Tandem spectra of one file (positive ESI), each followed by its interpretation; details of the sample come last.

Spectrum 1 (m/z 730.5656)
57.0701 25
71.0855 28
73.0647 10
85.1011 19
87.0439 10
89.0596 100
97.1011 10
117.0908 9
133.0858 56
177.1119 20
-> Best ion formula, uncertain: C37H80NO12+. RT = 8.3 min.
Assigned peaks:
57.0701 C4H9+
71.0855 C5H11+
73.0647 C4H9O+
85.1011 C6H13+
87.0439 C4H7O2+
89.0596 C4H9O2+
97.1011 C7H13+
117.0908 C6H13O2+
133.0858 C6H13O3+
177.1119 C8H17O4+
Chance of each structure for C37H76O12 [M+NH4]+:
0.50 CCCCCCCCCCCCCCCOCCOCCOCCOCCOCCOCCOCCOCCOCCOCCOCCO
0.50 none of these

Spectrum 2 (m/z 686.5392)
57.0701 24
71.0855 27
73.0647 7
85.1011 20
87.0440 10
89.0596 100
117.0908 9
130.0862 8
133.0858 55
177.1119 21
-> [M+NH4]+ of C35H72O11; a weak lead is CCCCCCCCCCCCCCCOCCOCCOCCOCCOCCOCCOCCOCCOCCOCCO or something close to it. Class: Organooxygen compounds. RT = 8.3 min.
Assigned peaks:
57.0701 C4H9+
71.0855 C5H11+
73.0647 C4H9O+
85.1011 C6H13+
87.0440 C4H7O2+
89.0596 C4H9O2+
117.0908 C6H13O2+
133.0858 C6H13O3+
177.1119 C8H17O4+
Chance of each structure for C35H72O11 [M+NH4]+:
0.40 CCCCCCCCCCCCCCCOCCOCCOCCOCCOCCOCCOCCOCCOCCOCCO
0.60 none of these

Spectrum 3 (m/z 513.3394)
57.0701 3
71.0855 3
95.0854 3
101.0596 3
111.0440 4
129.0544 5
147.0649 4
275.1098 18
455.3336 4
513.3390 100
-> [M+Na]+ of C26H50O8; a weak lead is CCCCCCCCCCCCCCCC(=O)OCCOCCOCCOCCOCC(=O)O or something close to it. RT = 8.3 min.
Assigned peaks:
57.0701 C4H9+
71.0855 C5H11+
95.0854 C7H11+
101.0596 C5H9O2+
111.0440 C6H7O2+
129.0544 C6H9O3+
147.0649 C6H11O4+
275.1098 C10H20NaO7+
455.3336 C24H48NaO6+ (loss of C2H2O2)
513.3390 C26H50NaO8+ precursor
Chance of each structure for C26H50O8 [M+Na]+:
0.53 CCCCCCCCCCCCCCCC(=O)OCCOCCOCCOCCOCC(=O)O
0.47 none of these

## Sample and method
Source given for the study: built environment
Mass spectrometer: Q Exactive
Study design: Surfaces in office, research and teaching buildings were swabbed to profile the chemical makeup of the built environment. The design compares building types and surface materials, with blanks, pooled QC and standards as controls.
Method: C18 positive ESI Q Exactive Plus
Material: metal surface swab
Surface location: stair_handrail
Extract: 50% ethanol
Setting: research building
Dataset: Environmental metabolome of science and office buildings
Keywords: built environment
